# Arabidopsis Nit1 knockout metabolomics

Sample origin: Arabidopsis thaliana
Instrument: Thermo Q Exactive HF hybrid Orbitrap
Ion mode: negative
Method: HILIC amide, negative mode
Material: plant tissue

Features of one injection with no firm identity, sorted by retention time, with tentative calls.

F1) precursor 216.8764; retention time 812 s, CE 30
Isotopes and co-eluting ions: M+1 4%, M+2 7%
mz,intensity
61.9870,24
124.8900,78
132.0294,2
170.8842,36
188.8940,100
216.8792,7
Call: Likely inorganic or metal-containing ion. Confidence 0.80.

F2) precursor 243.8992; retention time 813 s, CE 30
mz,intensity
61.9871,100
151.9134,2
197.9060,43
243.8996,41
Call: Likely inorganic or metal-containing ion. A better scan would help confirm this. Confidence 0.78.

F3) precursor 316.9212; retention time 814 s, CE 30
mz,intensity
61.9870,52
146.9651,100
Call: Reads as salt cluster ion (N4O12Na3-). A better scan would help confirm this. Confidence 0.91.

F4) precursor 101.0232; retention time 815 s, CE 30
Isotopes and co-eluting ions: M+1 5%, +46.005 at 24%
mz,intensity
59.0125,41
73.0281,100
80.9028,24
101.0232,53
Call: Ion formula probably C4H5O3-. A better scan would help confirm this. Confidence 0.87.
Assigned peaks: m/z 101.0232 precursor; m/z 73.0281 C3H5O2-; m/z 59.0125 C2H3O2-

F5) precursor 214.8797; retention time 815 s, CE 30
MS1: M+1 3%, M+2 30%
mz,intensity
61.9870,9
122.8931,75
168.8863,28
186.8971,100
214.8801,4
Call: Likely inorganic or metal-containing ion. Confidence 0.80.

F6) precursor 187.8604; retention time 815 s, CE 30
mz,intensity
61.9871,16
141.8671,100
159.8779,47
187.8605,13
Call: Likely inorganic or metal-containing ion. Confidence 0.80.

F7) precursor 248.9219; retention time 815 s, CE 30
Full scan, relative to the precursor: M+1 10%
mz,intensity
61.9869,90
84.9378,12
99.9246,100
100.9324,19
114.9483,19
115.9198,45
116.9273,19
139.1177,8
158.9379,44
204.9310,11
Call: Likely inorganic or metal-containing ion. Confidence 0.80.

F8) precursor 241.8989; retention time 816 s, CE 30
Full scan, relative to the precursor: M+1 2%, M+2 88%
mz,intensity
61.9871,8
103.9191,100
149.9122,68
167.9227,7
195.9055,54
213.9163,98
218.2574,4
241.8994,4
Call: Likely inorganic or metal-containing ion. Confidence 0.80.

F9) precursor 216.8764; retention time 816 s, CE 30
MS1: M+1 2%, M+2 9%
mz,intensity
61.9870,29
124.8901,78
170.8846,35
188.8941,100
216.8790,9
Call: Likely inorganic or metal-containing ion. Confidence 0.80.

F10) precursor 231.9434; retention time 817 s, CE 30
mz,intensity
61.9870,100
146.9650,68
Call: Likely inorganic or metal-containing ion. Confidence 0.80.

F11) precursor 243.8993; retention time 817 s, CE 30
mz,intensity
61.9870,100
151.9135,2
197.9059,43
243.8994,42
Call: Likely inorganic or metal-containing ion. A better scan would help confirm this. Confidence 0.78.

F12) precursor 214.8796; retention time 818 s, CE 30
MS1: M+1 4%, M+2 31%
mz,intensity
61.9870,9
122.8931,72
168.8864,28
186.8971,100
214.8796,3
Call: Likely inorganic or metal-containing ion. Confidence 0.80.

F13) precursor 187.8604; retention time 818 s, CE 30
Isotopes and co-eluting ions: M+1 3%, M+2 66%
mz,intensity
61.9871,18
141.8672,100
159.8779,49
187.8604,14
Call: Likely inorganic or metal-containing ion. Confidence 0.80.

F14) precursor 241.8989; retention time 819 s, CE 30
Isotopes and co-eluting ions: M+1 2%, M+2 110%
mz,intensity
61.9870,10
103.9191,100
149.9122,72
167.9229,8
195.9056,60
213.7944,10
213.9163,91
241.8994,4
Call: Likely inorganic or metal-containing ion. Confidence 0.80.

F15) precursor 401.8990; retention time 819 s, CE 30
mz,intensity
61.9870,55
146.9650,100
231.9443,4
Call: Reads as salt cluster ion (N5O15Na4-). Confidence 0.97.

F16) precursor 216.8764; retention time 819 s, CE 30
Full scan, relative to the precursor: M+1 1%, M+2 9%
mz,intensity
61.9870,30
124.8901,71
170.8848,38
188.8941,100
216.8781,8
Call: Likely inorganic or metal-containing ion. Confidence 0.80.

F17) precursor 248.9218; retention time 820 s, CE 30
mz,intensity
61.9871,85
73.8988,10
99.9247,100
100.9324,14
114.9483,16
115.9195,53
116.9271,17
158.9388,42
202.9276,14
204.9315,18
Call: Likely inorganic or metal-containing ion. Confidence 0.80.

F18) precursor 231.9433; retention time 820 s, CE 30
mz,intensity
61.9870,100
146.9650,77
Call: Likely inorganic or metal-containing ion. Confidence 0.80.

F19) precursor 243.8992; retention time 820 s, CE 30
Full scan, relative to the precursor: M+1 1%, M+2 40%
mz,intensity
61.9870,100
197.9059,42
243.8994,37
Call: Likely inorganic or metal-containing ion. A better scan would help confirm this. Confidence 0.78.

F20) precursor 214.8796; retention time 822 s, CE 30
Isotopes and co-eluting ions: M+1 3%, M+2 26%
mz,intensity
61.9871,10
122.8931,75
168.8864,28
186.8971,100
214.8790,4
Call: Likely inorganic or metal-containing ion. Confidence 0.80.

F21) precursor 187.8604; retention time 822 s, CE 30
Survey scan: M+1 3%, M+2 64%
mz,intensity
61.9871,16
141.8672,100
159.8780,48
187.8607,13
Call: Likely inorganic or metal-containing ion. Confidence 0.80.

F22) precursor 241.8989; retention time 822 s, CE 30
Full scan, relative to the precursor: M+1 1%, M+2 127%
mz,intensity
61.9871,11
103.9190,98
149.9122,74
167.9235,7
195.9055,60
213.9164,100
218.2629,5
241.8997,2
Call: Likely inorganic or metal-containing ion. Confidence 0.80.

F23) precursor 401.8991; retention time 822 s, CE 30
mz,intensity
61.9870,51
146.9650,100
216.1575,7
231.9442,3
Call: Reads as salt cluster ion (N5O15Na4-). Confidence 0.97.

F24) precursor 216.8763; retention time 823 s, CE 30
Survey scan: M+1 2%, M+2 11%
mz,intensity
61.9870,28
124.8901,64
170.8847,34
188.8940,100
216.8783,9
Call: Likely inorganic or metal-containing ion. Confidence 0.80.

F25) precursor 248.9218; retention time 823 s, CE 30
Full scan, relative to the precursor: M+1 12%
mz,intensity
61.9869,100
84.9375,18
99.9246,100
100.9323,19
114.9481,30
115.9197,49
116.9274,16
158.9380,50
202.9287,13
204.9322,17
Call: Likely inorganic or metal-containing ion. Confidence 0.80.

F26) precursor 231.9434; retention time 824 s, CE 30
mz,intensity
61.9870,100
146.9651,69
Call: Likely inorganic or metal-containing ion. Confidence 0.80.

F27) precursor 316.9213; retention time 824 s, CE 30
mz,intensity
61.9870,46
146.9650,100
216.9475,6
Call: Reads as salt cluster ion (N4O12Na3-). A better scan would help confirm this. Confidence 0.91.

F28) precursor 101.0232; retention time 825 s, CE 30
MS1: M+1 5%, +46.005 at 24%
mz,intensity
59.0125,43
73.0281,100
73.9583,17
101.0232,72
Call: Ion formula probably C4H5O3-. A better scan would help confirm this. Confidence 0.87.
Assigned peaks: m/z 101.0232 precursor; m/z 73.0281 C3H5O2-; m/z 59.0125 C2H3O2-

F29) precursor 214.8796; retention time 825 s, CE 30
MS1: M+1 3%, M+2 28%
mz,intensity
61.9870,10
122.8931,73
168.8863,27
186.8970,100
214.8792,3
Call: Likely inorganic or metal-containing ion. Confidence 0.80.

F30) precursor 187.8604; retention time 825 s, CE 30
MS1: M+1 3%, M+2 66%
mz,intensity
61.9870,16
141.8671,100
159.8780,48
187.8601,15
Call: Likely inorganic or metal-containing ion. Confidence 0.80.
